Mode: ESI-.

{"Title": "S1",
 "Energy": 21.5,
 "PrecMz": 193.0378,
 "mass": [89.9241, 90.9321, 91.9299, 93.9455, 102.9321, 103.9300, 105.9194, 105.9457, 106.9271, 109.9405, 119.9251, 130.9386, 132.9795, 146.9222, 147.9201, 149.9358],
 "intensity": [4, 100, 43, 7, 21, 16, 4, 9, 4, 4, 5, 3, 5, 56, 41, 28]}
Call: Likely inorganic or metal-containing ion. The spectrum may be mixed. tR 5.4 min.

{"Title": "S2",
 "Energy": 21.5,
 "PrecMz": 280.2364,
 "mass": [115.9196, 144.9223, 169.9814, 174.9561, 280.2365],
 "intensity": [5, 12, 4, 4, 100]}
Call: Best ion formula, uncertain: C18H31O2-. What was isolated is the M+1 isotope of that ion. tR 5.4 min.

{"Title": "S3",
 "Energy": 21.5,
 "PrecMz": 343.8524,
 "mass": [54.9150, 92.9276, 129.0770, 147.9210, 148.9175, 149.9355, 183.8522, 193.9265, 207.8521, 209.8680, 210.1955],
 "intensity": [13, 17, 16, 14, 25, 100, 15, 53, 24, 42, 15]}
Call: Likely inorganic or metal-containing ion. tR 5.4 min.

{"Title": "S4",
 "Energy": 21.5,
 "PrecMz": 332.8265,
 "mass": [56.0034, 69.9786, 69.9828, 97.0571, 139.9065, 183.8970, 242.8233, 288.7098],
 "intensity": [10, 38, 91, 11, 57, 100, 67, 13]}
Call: Likely inorganic or metal-containing ion. tR 5.5 min.

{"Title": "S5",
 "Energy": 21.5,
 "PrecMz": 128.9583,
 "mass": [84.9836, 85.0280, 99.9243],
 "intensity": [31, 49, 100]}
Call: Likely inorganic or metal-containing ion. The spectrum may be mixed. tR 5.5 min.

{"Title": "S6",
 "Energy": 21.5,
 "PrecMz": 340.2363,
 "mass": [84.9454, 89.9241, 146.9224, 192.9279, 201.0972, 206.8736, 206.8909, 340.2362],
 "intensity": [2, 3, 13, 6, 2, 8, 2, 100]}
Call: Composition C23H31O2-; not identified further. What was isolated is the M+1 isotope of that ion. tR 5.6 min.

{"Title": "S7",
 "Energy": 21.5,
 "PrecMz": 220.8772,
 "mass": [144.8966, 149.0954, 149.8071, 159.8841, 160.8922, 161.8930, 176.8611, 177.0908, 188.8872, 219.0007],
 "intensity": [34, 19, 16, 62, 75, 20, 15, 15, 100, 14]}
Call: Likely inorganic or metal-containing ion. tR 5.6 min.

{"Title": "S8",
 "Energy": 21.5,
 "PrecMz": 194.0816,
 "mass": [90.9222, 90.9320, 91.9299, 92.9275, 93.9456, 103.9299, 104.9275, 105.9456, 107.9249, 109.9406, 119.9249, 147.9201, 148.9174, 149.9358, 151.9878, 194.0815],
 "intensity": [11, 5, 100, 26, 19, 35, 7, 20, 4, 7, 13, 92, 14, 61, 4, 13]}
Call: Likely inorganic or metal-containing ion. The spectrum may be mixed. tR 5.6 min.

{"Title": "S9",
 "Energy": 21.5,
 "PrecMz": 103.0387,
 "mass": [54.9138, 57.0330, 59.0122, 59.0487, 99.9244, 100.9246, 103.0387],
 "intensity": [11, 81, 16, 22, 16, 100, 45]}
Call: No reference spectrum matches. No formula scored well. Neutral losses: CH2O2 to 57.0330. The spectrum may be mixed. tR 5.7 min.

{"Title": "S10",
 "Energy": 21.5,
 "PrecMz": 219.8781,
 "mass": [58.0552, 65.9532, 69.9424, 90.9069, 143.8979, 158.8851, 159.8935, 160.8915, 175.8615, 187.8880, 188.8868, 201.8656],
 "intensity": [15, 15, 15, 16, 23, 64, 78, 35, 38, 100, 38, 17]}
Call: Likely inorganic or metal-containing ion. The spectrum may be mixed. tR 5.7 min.

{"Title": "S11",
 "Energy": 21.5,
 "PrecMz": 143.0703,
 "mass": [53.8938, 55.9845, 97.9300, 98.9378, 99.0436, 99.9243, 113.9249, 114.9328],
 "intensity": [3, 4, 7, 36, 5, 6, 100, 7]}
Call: Likely inorganic or metal-containing ion. The spectrum may be mixed. tR 5.7 min.

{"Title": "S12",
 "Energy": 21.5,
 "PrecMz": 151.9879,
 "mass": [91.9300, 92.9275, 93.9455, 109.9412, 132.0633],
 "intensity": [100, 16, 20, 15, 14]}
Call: Likely inorganic or metal-containing ion. tR 5.7 min.

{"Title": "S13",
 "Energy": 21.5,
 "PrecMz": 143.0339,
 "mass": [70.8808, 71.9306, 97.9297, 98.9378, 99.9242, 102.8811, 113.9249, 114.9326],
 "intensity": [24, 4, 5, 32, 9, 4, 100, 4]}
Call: Likely inorganic or metal-containing ion. The spectrum may be mixed. tR 5.8 min.

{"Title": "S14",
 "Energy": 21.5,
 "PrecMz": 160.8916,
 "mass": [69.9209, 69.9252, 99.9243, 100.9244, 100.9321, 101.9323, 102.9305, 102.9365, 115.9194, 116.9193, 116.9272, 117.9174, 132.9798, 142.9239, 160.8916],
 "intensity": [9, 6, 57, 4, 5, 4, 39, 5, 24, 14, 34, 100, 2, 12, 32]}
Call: Likely inorganic or metal-containing ion. The spectrum may be mixed. tR 5.8 min.

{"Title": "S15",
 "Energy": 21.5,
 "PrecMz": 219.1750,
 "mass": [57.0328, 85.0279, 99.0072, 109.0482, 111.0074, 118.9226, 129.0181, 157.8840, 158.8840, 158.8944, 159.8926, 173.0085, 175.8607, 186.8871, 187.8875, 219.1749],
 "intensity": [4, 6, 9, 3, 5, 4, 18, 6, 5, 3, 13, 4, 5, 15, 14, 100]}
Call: Likely inorganic or metal-containing ion. This scan alone may not settle the call. The spectrum may be mixed. tR 5.9 min.

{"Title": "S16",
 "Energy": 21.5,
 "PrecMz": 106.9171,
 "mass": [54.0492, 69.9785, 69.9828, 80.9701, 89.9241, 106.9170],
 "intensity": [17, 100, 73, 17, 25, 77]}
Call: Likely inorganic or metal-containing ion. tR 5.9 min.

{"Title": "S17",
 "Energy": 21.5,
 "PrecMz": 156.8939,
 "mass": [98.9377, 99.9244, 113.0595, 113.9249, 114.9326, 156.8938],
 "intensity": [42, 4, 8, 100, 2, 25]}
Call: Likely inorganic or metal-containing ion. The spectrum may be mixed. tR 5.9 min.

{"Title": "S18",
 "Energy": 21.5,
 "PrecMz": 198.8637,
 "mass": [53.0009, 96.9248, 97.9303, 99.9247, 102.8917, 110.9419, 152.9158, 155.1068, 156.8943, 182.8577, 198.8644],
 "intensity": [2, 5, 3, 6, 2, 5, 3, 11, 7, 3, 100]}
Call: Likely inorganic or metal-containing ion. The spectrum may be mixed. tR 5.9 min.

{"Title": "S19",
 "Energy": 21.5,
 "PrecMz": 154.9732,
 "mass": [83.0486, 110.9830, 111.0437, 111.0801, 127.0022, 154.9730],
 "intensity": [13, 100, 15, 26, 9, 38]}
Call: Likely inorganic or metal-containing ion. tR 6.0 min.

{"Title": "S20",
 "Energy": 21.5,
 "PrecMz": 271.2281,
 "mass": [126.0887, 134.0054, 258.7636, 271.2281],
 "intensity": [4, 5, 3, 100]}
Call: Best ion formula, uncertain: C16H31O3-. tR 6.1 min.

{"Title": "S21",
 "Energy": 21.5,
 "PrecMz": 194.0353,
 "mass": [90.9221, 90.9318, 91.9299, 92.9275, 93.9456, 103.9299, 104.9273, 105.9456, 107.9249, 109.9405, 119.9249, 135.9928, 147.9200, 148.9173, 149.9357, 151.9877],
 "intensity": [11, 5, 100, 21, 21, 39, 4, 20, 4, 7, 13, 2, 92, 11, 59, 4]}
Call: Likely inorganic or metal-containing ion. The spectrum may be mixed. tR 6.2 min.

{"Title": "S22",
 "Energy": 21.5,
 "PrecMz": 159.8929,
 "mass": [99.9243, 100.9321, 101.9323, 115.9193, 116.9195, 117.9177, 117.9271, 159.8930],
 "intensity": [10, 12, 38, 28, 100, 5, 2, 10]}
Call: Likely inorganic or metal-containing ion. The spectrum may be mixed. tR 6.2 min.

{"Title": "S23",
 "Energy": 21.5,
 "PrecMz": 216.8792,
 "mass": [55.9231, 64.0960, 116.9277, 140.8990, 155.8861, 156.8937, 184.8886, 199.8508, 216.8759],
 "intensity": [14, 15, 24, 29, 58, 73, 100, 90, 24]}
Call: Likely inorganic or metal-containing ion. The spectrum may be mixed. tR 6.3 min.

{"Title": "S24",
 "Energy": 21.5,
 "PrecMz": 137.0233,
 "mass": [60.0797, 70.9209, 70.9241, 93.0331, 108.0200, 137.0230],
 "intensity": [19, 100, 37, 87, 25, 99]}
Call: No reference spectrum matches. No formula scored well. Neutral losses: CO2 to 93.0331. The spectrum may be mixed. tR 6.3 min.

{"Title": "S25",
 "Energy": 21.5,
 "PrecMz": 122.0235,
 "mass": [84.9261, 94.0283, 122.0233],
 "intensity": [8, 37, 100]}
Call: Likely inorganic or metal-containing ion. This scan alone may not settle the call. tR 6.3 min.

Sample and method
Source: Solanum lycopersicum
MS platform: Thermo Q Exactive Plus Orbitrap
Study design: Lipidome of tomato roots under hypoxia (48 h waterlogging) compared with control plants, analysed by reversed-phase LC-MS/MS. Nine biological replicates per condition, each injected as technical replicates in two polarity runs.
Sample metadata: extract: isopropanol/chloroform/methanol lipid extraction; treatment: hypoxia (48 h waterlogging); method: C30 reversed phase, negative mode; strain: Moneymaker; material: roots
Title: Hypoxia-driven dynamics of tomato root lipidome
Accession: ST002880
